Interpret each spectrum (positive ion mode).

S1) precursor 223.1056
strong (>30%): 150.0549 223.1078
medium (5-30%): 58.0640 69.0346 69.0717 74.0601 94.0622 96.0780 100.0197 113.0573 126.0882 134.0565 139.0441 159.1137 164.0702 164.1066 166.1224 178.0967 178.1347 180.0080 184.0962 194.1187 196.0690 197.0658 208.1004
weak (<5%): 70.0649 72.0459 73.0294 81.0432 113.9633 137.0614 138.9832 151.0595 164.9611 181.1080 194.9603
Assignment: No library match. Candidate ion formulas, none certain: C11H15N2O3+, score 0.09. Neutral losses: C5H7NO3 to 94.0622. Small ions: 74.0601 C3H8NO+, 73.0294 C3H5O2+, 69.0346 C4H5O+, 58.0640 C3H8N+. tR 32 s.

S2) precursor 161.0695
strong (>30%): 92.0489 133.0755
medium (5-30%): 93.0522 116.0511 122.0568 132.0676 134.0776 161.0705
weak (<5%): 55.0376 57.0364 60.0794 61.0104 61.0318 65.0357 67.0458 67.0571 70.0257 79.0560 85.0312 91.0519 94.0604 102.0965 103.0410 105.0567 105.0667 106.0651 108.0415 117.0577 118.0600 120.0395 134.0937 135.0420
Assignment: C9H9N2O+; most likely C9H8N2O as [M+H]+. No structure assigned. tR 48 s.
Candidates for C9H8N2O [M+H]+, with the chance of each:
  5-methyl-1H-1,6-naphthyridin-2-one, Cc1nccc2[nH]c(=O)ccc12 46%
  3-methyl-1H-quinoxalin-2-one, Cc1nc2ccccc2[nH]c1=O 8%
  not listed 46%
Peak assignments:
  92.0489 C6H6N+
  133.0755 C8H9N2+
  161.0705 precursor

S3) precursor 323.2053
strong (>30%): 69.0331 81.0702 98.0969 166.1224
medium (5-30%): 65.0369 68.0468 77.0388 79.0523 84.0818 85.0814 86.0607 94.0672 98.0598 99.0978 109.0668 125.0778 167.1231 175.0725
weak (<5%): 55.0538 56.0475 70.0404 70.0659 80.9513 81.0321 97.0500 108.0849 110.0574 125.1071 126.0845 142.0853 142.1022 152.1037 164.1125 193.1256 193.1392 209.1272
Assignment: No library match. Candidate ion formulas, none certain: C16H27N4O3+, score 0.11. Small ions: 98.0969 C6H12N+, 86.0607 C4H8NO+, 84.0818 C5H10N+, 81.0702 C6H9+, 77.0388 C6H5+. tR 51 s.

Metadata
Sample origin: Antarctic bacteria
Acquired on: Agilent QTOF
Treatment: sodium nitroprusside (SNP)
Medium: R2YE
Project: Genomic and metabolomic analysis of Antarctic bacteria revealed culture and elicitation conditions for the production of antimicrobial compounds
